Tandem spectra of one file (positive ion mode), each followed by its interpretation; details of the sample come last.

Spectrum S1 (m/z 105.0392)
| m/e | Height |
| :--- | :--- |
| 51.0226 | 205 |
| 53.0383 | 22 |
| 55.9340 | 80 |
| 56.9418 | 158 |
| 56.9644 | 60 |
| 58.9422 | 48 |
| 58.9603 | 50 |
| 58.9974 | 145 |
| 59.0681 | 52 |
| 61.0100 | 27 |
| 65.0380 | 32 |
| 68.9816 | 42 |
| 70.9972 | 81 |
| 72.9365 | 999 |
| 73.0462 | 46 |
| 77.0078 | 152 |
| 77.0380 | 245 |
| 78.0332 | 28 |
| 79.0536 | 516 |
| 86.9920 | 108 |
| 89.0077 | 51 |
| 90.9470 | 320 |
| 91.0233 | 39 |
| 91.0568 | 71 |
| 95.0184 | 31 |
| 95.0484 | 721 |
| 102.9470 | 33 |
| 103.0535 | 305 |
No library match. No formula scored well. Mass differences fit C2H4 to 77.0078, C2H6O to 58.9974. Observed at 391 s.

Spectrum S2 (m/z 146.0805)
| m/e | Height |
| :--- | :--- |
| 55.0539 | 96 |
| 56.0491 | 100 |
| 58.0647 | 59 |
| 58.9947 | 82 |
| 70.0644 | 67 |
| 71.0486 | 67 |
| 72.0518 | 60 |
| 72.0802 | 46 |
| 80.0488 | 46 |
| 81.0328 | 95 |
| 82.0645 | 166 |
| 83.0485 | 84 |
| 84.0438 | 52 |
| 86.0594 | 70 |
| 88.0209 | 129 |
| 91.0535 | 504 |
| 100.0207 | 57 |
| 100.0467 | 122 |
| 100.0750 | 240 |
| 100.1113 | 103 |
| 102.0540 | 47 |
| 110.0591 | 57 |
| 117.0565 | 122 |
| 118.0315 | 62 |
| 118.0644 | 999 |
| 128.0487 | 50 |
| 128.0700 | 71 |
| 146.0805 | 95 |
Best ion formula, uncertain: C6H12NO3+. Some main peaks are unassigned, so the spectrum may be mixed. Observed at 390 s.

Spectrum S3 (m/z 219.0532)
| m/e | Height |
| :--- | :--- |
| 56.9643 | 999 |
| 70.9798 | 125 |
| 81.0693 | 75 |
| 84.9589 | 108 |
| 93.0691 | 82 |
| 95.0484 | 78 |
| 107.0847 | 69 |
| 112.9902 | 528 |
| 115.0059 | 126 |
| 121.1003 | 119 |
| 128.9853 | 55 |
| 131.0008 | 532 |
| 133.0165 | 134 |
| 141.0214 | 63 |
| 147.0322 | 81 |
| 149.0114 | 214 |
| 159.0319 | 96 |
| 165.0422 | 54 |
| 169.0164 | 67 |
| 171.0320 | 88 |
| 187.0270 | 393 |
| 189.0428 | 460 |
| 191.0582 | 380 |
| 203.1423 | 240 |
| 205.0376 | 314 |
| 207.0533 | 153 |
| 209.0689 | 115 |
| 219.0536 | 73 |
Likely calcium adduct ion: CaC7H15O5+. (p = 0.62). Observed at 390 s.

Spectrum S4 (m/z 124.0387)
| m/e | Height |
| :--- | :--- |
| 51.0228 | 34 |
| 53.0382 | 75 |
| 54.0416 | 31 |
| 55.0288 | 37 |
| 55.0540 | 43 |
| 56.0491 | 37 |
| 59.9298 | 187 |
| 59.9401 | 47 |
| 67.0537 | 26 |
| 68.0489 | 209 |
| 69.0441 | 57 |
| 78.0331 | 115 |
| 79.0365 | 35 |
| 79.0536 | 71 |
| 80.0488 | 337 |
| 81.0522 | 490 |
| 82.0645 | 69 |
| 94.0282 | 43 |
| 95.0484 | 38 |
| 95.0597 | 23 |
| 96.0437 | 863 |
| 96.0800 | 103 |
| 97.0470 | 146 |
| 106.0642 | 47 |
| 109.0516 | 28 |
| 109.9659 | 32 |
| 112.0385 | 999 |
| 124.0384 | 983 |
Likely formula C6H5NO2 ([M+H]+, ion C6H6NO2+). (p = 0.81). Observed at 389 s.

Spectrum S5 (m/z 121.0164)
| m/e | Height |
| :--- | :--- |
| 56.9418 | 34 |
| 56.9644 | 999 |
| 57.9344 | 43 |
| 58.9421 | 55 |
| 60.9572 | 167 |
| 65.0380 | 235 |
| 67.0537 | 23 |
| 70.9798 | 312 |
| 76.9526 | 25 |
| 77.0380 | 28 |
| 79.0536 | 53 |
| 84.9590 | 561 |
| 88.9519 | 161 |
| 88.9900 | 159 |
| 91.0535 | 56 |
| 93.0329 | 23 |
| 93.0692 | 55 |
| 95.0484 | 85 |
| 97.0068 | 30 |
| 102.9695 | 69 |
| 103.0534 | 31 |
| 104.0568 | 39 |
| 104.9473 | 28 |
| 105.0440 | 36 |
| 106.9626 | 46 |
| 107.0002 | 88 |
Likely calcium adduct ion: CaC2H9O3+. (p = 0.84). Observed at 391 s.

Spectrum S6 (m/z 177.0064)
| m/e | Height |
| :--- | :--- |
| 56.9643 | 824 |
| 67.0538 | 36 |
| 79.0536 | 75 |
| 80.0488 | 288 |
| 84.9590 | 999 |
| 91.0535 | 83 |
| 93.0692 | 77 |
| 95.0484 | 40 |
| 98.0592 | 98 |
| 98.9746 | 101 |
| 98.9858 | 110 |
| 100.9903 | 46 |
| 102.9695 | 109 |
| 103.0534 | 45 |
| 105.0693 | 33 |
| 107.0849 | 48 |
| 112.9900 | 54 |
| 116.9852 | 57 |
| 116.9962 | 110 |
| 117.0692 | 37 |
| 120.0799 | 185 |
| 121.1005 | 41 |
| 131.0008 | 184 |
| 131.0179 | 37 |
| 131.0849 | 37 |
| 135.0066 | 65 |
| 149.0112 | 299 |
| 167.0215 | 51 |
Likely calcium adduct ion: CaC4H9O5+. (p = 0.90). Observed at 389 s.

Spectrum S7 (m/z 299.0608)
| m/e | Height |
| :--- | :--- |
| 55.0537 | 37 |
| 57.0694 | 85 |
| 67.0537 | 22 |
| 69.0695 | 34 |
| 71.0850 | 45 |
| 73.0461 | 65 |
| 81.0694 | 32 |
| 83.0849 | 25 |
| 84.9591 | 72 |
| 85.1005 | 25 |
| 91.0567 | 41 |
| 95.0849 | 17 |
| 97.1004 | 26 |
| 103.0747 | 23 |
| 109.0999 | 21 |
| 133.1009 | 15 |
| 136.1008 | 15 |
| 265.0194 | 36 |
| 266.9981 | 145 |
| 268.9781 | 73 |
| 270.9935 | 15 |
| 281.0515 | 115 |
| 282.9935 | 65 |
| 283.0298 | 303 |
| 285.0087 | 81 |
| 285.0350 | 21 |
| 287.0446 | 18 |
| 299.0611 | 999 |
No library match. No formula scored well. Small ions: 71.0850 C5H11+, 57.0694 C4H9+, 55.0537 C4H7+. Observed at 389 s.

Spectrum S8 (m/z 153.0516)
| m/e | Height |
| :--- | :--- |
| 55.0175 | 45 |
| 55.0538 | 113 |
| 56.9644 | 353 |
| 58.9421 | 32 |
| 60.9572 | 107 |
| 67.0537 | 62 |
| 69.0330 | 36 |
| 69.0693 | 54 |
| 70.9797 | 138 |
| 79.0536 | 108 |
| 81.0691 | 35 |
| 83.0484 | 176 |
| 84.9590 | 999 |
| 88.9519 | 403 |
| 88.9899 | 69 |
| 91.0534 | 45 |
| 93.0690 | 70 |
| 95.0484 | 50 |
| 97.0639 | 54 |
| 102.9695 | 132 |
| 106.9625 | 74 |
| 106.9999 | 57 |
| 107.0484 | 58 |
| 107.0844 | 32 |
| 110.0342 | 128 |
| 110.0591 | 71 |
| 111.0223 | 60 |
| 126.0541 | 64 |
Best ion formula, uncertain: C6H10NaO3+. Some main peaks are unassigned, so the spectrum may be mixed. Observed at 391 s.

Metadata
Organism or sample type: Homo sapiens
Mass spectrometer: Orbitrap Fusion Lumos
Preparation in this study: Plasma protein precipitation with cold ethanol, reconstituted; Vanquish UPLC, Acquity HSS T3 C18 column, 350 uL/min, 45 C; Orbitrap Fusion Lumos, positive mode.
Sample: method: C18 HSS T3, positive mode; material: plasma (NIST RM 8231 suite); extract: cold ethanol protein precipitation; group: suite 3 material C
Dataset: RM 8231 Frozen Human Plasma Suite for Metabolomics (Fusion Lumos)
